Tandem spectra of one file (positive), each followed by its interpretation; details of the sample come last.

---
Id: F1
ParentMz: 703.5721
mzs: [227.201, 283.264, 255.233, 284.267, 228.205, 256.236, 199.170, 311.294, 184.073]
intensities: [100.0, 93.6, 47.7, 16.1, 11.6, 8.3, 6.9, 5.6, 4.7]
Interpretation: [M+H]+ of C40H78O9; probably CCCCCCCCCCCCCCCC(=O)OCCOCCOCCOCCOCCOCCOC(=O)CCCCCCCCCCC or a near isomer. Elutes at 9.1 min.
Assigned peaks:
m/z 311.294 C20H39O2+
m/z 283.264 C18H35O2+
m/z 255.233 C16H31O2+
m/z 227.201 C14H27O2+
m/z 199.170 C12H23O2+

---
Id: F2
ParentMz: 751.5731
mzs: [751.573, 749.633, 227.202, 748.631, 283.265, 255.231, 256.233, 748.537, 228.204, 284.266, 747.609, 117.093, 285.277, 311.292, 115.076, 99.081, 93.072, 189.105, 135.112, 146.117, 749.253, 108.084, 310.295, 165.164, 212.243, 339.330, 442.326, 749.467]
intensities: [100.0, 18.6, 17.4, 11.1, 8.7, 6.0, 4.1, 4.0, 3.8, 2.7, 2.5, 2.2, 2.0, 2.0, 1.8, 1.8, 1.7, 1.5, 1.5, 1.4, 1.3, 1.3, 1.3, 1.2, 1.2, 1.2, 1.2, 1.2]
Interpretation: By mass alone: 165.164 C12H21+, 115.076 C6H11O2+, 99.081 C6H11O+. No confident formula. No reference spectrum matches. Elutes at 9.1 min.

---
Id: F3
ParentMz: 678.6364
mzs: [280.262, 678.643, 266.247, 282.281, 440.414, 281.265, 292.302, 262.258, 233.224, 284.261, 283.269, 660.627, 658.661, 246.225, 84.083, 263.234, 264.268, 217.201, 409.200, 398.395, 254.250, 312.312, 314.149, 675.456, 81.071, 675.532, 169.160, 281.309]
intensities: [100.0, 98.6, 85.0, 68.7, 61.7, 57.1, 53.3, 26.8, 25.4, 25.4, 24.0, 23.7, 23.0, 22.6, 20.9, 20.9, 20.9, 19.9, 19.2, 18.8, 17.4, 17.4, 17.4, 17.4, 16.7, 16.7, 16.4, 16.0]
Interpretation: Mass differences fit H2O to 660.627. By mass alone: 169.160 C11H21O+. No confident formula. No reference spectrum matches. Elutes at 9.3 min.

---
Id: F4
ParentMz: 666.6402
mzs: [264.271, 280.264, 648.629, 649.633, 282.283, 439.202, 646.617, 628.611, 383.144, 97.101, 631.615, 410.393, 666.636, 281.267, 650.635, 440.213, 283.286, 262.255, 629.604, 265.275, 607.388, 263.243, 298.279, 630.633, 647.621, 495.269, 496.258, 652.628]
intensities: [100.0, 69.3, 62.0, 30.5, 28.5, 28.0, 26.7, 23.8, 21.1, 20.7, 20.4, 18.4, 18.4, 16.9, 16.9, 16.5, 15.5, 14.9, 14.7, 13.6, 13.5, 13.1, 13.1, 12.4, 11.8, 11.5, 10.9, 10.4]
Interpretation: Composition C42H84NO4+; not identified further. Elutes at 9.4 min.

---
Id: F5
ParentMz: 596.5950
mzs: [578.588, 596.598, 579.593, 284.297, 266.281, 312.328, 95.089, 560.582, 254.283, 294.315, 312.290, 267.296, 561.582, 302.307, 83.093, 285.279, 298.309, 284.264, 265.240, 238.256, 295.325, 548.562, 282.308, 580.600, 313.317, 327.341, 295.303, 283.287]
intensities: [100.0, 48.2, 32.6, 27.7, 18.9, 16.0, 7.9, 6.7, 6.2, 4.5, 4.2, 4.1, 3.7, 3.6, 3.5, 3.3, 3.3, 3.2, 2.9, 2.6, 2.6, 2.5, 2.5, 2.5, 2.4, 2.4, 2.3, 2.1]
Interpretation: Likely the lipid Cer 38:0;O2 (C38H77NO3, [M+H]+). Elutes at 9.6 min.
Assigned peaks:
m/z 596.598 C38H78NO3+ precursor
m/z 578.588 C38H76NO2+ (H2O lost)
m/z 312.328 C20H42NO+
m/z 312.290 C19H38NO2+

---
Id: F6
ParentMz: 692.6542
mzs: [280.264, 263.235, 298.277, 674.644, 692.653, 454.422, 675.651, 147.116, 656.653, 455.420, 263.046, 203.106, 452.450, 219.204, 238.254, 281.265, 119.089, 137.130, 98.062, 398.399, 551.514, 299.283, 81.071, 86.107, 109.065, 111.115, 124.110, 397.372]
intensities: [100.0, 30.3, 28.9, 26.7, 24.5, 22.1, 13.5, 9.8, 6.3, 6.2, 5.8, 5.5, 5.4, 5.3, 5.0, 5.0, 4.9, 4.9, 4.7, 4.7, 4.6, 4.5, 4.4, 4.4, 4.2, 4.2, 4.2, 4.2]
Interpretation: A weak lead: Cer 44:2;O3, C44H85NO4, [M+H]+. Elutes at 9.9 min.
Assigned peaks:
m/z 692.653 C44H86NO4+ precursor
m/z 674.644 C44H84NO3+ (H2O lost)
m/z 452.450 C29H58NO2+
m/z 398.399 C25H52NO2+
m/z 280.264 C18H34NO+
m/z 238.254 C16H32N+
m/z 109.065 C7H9O+
m/z 81.071 C6H9+

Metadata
Organism: Homo sapiens
Acquired on: maXis
Material: feces (swab extract)
Extract: 90% ethanol
Dataset: AMG 500 09202016
MassIVE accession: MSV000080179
